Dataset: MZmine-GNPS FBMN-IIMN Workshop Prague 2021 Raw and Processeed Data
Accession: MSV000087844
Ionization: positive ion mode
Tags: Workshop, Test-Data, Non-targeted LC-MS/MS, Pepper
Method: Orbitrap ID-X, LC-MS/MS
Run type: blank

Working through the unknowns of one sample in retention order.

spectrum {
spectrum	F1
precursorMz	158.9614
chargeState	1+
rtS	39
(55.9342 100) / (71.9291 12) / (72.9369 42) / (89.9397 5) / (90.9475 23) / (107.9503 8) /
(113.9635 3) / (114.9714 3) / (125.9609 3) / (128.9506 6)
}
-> Reads as inorganic or metal-containing ion. (p = 0.80)

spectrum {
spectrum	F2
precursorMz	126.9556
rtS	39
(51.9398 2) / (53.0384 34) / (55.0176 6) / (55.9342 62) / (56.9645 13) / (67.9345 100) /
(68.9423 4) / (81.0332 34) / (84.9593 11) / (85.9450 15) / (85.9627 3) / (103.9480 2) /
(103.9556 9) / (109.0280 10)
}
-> Reads as inorganic or metal-containing ion. This scan alone may not settle the call. (p = 0.78)

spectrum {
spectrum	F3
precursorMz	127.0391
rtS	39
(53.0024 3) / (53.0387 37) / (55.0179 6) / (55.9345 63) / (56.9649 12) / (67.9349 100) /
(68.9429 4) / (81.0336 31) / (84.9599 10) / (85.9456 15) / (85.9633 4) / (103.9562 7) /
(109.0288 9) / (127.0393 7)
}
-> The ion is C6H7O3+. Some main peaks are unassigned, so the spectrum may be mixed.

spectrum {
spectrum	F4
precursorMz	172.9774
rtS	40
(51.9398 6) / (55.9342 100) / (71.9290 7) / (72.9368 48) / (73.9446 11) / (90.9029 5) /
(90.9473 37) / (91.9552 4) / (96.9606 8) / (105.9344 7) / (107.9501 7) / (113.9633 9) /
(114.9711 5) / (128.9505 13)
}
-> Reads as inorganic or metal-containing ion. (p = 0.80)

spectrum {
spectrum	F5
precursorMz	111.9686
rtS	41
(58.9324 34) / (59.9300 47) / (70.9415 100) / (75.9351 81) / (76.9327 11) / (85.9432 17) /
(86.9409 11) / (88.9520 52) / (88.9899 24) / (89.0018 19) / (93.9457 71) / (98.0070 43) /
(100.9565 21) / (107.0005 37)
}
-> Reads as inorganic or metal-containing ion. (p = 0.65)

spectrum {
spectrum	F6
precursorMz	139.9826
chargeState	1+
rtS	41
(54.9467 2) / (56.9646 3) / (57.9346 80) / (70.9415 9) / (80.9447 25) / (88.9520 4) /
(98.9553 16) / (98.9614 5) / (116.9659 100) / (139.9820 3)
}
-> Reads as inorganic or metal-containing ion. (p = 0.80)

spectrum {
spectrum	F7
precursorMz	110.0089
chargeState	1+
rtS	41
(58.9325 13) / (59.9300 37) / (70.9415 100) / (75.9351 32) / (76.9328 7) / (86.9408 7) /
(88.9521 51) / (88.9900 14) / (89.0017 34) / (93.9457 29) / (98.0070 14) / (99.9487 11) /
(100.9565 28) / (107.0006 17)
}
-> Reads as inorganic or metal-containing ion. (p = 0.65)

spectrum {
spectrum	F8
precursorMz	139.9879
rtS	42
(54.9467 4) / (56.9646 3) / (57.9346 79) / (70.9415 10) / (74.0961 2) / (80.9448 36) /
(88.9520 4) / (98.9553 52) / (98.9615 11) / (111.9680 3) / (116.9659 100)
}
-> Reads as inorganic or metal-containing ion. (p = 0.80)

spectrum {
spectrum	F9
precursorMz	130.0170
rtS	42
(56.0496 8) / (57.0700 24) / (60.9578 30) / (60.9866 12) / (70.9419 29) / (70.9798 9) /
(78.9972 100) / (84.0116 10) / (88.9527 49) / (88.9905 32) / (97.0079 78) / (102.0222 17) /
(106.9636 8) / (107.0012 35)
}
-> Neutral losses: CO to 102.0222, CH2O2 to 84.0116.

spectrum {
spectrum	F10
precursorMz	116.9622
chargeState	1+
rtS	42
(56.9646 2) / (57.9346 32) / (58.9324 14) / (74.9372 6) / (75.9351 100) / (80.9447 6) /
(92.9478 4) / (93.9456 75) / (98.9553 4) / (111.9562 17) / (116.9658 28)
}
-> Reads as inorganic or metal-containing ion. (p = 0.80)

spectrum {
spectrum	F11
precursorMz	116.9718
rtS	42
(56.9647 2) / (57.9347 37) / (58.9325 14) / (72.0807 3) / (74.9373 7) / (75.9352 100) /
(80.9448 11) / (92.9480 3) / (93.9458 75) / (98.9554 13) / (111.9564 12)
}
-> Reads as inorganic or metal-containing ion. (p = 0.80)

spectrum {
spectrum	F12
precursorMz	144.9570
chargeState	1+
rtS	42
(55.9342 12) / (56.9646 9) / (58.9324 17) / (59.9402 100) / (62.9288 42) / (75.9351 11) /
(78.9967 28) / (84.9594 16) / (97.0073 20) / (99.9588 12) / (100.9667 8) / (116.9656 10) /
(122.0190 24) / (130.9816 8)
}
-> Reads as inorganic or metal-containing ion. (p = 0.80)

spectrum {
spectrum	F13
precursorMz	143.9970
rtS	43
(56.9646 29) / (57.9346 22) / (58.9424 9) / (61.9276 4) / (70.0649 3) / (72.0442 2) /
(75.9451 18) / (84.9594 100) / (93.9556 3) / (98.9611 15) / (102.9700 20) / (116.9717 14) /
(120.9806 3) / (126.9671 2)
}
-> Reads as inorganic or metal-containing ion. (p = 0.80)

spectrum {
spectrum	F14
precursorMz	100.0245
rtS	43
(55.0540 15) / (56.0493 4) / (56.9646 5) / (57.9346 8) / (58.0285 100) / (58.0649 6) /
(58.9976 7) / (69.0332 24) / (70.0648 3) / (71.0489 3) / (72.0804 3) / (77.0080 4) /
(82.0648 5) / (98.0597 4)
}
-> No annotation.

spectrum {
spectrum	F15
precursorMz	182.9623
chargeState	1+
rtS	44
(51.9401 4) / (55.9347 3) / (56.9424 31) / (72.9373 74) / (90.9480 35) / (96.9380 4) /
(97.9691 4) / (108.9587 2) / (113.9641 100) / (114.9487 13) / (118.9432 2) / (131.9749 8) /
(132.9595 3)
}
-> Reads as inorganic or metal-containing ion. (p = 0.80)
